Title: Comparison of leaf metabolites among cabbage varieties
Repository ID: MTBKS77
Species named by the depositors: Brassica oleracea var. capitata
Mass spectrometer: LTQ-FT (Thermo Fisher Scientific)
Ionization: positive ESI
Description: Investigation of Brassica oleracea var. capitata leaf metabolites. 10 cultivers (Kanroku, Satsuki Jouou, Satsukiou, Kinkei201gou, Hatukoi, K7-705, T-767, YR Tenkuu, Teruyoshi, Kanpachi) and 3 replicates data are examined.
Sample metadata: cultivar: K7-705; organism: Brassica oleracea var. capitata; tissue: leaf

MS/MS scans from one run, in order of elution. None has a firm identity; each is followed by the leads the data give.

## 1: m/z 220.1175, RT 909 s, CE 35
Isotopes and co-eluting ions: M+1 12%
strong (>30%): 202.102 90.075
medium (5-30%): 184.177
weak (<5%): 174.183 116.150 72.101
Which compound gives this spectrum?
The ion is C9H18NO5+. This scan alone may not settle the call. Much of the strong signal is not assigned to this ion.

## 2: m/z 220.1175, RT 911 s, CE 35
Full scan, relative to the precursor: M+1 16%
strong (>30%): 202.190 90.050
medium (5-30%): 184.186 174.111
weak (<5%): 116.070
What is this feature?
Ion formula probably C9H18NO5+. Much of the strong signal is not assigned to this ion.

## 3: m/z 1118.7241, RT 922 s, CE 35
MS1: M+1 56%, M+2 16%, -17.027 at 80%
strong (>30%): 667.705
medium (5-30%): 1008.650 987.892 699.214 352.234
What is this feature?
The ion is C60H96N9O11+. Another ion of the same compound would help confirm this.
